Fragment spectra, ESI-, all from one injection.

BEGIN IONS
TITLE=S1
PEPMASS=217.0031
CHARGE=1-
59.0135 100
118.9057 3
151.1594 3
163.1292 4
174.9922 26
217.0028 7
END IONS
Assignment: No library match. Formula candidates: C4H11O6P2- (score 0.18, explains 74%). Mass differences fit C2H2O to 174.9922. Elutes at 355 s. Collision energy 35.

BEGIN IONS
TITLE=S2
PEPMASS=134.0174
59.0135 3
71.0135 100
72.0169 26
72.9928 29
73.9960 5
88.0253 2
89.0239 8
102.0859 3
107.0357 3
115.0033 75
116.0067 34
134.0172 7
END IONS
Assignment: Likely Malic acid, O=C(O)CC(O)C(=O)O (C4H6O5, [M-H]-). What was isolated is the M+1 isotope of that ion. Elutes at 355 s. Collision energy 35.

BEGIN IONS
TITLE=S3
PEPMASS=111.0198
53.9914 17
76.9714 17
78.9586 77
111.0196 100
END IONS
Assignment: Likely inorganic or metal-containing ion. A better scan would help confirm this. Elutes at 355 s. Collision energy 35.

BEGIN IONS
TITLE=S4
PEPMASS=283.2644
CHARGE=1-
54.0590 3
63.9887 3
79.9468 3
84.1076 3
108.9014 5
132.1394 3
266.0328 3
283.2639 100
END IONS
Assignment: Tentative composition C18H35O2-. Elutes at 355 s. Collision energy 35.

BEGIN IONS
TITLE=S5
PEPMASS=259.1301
50.9597 23
52.9474 22
102.0556 31 C4H8NO2-
108.9015 27
110.8986 24
118.0432 22
127.9567 26
128.0349 51 C5H6NO3-
129.1029 28 C6H13N2O-
130.0868 100 C6H12NO2-
171.1497 34 C9H19N2O- (C2O4 lost)
215.1395 32 C10H19N2O3- (CO2 lost)
252.2902 21
259.1296 63 C11H19N2O5- precursor
END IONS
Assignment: Ion C11H19N2O5-, likely [M-H]- of C11H20N2O5; structure open. Likely class: Carboxylic acids and derivatives. Elutes at 355 s. Collision energy 35.
Structure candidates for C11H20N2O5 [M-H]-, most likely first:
gamma-Glu-Ile, CCC(C)C(NC(=O)CCC(N)C(=O)O)C(=O)O, p=0.17
Glu-Leu, CC(C)CC(NC(=O)C(N)CCC(=O)O)C(=O)O, p=0.10
Isoleucylglutamate, CCC(C)C(N)C(=O)NC(CCC(=O)O)C(=O)O, p=0.09
Leu-Glu, CC(C)CC(N)C(=O)NC(CCC(=O)O)C(=O)O, p=0.04
gamma-Glutamylleucine, CC(C)CC(NC(=O)CCC(N)C(=O)O)C(=O)O, p=0.03
other, p=0.57

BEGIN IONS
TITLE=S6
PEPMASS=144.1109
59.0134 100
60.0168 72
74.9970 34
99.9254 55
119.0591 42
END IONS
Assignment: Composition C8H15O2-; not identified further. What was isolated is the M+1 isotope of that ion. Elutes at 355 s. Collision energy 35.

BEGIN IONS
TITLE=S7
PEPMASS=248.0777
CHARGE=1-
57.9736 19
60.0391 19
60.9499 20
102.0556 63 C4H8NO2-
109.1435 24
128.0348 100 C5H6NO3-
144.9133 24
146.0453 80 C5H8NO4-
168.1843 17
181.1602 20
END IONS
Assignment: Composition C9H14NO7-; not identified further. Likely class: Carboxylic acids and derivatives. Elutes at 355 s. Collision energy 35.
Structure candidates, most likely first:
N-acetyl-dl-glutamic acid, CC(=O)NC(CCC(=O)O)C(=O)O as [M+CH3COO]-, p=0.29
NC(CCC(=O)O)C(=O)OCC(O)C(O)C=O as [M-H]-, p=0.04
other, p=0.67

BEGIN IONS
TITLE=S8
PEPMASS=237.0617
59.0134 41 C2H3O2-
87.0084 100 C3H3O3-
189.1757 17
192.9856 19
END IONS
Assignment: Ion C8H13O8-, likely [M-H]- of C8H14O8; structure open. Elutes at 356 s. Collision energy 35.
Structure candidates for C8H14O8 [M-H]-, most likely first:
3-Deoxy-manno-oct-2-ulosonic acid, O=C(O)C1(O)CC(O)C(O)C(C(O)CO)O1, p=0.29
O=C(O)C(=O)CC(O)C(O)C(O)C(O)CO, p=0.26
2,4,5,6,7,8-hexahydroxy-3-oxooctanal, O=CC(O)C(=O)C(O)C(O)C(O)C(O)CO, p=0.04
other, p=0.41

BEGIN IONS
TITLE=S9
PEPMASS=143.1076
59.0135 100 C2H3O2- (C6H12 lost)
143.1073 21 C8H15O2- precursor
END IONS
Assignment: Ion C8H15O2-, likely [M-H]- of C8H16O2; structure open. Elutes at 356 s. Collision energy 35.
Structure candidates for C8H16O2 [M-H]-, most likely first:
Hexyl acetate, CCCCCCOC(C)=O, p=0.25
other, p=0.75

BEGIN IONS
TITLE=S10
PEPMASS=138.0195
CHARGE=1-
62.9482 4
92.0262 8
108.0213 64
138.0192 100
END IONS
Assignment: Ion C6H4NO3-, likely [M-H]- of C6H5NO3; structure open. Elutes at 357 s. Collision energy 35.

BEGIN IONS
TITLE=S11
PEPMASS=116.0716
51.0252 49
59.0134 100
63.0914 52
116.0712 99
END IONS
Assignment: Tentative composition C5H10NO2-. The spectrum may be mixed. Elutes at 357 s. Collision energy 35.

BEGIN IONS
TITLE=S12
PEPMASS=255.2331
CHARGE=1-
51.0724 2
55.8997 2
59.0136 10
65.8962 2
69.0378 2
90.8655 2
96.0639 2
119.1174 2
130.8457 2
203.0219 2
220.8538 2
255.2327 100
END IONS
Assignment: Tentative composition C16H31O2-. Elutes at 358 s. Collision energy 35.

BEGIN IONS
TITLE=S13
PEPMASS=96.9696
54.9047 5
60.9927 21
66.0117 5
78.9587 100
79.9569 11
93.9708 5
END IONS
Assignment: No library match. No confident formula. Mass differences fit H2O to 78.9587, HCl to 60.9927. Elutes at 359 s. Collision energy 35.

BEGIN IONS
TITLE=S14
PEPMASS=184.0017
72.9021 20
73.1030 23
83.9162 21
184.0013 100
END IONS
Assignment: Tentative composition C3H7NO6P-. A better scan would help confirm this. Elutes at 359 s. Collision energy 35.

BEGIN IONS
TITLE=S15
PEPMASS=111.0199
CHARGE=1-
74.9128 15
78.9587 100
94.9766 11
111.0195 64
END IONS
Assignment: Tentative composition C4H3N2O2-. May be an in-source fragment. Some main peaks are unassigned, so the spectrum may be mixed. Elutes at 361 s. Collision energy 35.

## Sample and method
Sample origin: Vibrio cholerae
Acquired on: Thermo Fusion Orbitrap
Method: hilic neg
Material: bacterial cells
Strain: N16961 background
Run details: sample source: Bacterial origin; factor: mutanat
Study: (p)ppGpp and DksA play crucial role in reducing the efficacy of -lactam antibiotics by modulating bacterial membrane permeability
